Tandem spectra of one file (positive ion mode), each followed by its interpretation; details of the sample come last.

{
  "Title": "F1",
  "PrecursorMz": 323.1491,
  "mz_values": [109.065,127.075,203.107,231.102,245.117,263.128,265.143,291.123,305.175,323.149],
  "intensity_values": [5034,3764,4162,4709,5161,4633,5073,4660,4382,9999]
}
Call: C17H23O6+; most likely C17H22O6 as [M+H]+. No structure assigned. It comes off at 7.5 min.
Assigned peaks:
- 109.065 = C7H9O+
- 127.075 = C7H11O2+
- 203.107 = C13H15O2+
- 231.102 = C14H15O3+ (C3H8O3 lost)
- 245.117 = C15H17O3+ (C2H6O3 lost)
- 263.128 = C15H19O4+ (C2H4O2 lost)
- 265.143 = C15H21O4+ (C2H2O2 lost)
- 291.123 = C16H19O5+ (CH4O lost)
- 323.149 = C17H23O6+ (precursor)

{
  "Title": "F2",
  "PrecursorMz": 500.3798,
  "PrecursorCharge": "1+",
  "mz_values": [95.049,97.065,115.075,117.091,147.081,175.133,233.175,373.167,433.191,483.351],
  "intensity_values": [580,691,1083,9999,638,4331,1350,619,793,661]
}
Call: [M+NH4]+ of C24H50O9; probably PPG (8), CC(O)COC(C)COC(C)COC(C)COC(C)COC(C)COC(C)COC(C)CO or a near isomer. Likely class: Organooxygen compounds. It comes off at 7.6 min.
Chance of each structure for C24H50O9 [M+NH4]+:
- PPG (8), CC(O)COC(C)COC(C)COC(C)COC(C)COC(C)COC(C)COC(C)CO 22%
- none of these 78%
Assigned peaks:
- 95.049 = C6H7O+
- 97.065 = C6H9O+
- 115.075 = C6H11O2+
- 117.091 = C6H13O2+
- 147.081 = C10H11O+
- 175.133 = C9H19O3+
- 233.175 = C12H25O4+

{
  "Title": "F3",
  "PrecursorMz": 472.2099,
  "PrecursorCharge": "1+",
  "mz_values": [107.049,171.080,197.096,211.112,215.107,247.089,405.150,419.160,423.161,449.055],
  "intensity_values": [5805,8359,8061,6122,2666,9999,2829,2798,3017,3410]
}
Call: C23H35ClNO7+; most likely C23H31ClO7 as [M+NH4]+. No structure assigned. It comes off at 7.6 min.
Assigned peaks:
- 107.049 = C7H7O+
- 171.080 = C12H11O+
- 197.096 = C14H13O+
- 211.112 = C15H15O+
- 215.107 = C14H15O2+
- 247.089 = C15H16ClO+

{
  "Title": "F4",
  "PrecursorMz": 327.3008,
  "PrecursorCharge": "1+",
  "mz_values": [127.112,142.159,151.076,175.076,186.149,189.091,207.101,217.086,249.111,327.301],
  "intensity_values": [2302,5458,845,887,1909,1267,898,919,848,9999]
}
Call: C19H39N2O2+; most likely C19H38N2O2 as [M+H]+. No structure assigned. A better scan would help confirm this. It comes off at 7.5 min.
Assigned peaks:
- 127.112 = C8H15O+
- 142.159 = C9H20N+
- 151.076 = C9H11O2+
- 186.149 = C10H20NO2+
- 327.301 = C19H39N2O2+ (precursor)

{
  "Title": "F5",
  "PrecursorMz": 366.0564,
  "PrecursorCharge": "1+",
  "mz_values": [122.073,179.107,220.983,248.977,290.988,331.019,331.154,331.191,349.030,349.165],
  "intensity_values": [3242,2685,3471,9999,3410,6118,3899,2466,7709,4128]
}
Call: Losses from the precursor: NH3 to 349.030, H2O + NH3 to 331.019. Tentative formulas, best first: C17H17ClNO4S+, score 0.33; C10H18NNaO10P+, score 0.19. It comes off at 7.6 min.

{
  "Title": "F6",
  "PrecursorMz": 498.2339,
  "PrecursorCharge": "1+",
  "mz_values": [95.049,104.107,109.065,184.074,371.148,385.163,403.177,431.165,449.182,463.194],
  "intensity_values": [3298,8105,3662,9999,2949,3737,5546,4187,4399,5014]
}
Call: Low-mass fragments fit 109.065 C7H9O+, 104.107 C5H14NO+, 95.049 C6H7O+. Possible markers: 104.107 (choline). It comes off at 7.4 min.

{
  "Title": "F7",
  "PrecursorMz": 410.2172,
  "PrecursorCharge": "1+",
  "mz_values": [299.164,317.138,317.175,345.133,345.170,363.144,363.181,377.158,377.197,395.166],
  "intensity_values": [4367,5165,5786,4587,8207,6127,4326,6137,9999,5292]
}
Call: C21H32NO7+; most likely C21H28O7 as [M+NH4]+. No structure assigned. A better scan would help confirm this. It comes off at 7.4 min.
Assigned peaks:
- 299.164 = C19H23O3+
- 317.138 = C18H21O5+ (C3H11NO2 lost)
- 317.175 = C19H25O4+ (C2H7NO3 lost)
- 345.170 = C20H25O5+ (CH7NO2 lost)
- 363.181 = C20H27O6+ (CH5NO lost)

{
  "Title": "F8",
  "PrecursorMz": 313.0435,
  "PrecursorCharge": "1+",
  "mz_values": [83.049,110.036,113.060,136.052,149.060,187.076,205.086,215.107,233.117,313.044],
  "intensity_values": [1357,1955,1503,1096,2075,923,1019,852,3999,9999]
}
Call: Low-mass fragments fit 83.049 C5H7O+. Tentative formulas, best first: C14H18BrO3+, score 0.11. It comes off at 7.6 min.

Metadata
Source given for the study: Ocean Environmental Samples
MS platform: Q Exactive
Method: Q Exactive LC-MS
Study: 220420 PlumesBlooms EnvMetabOrbi
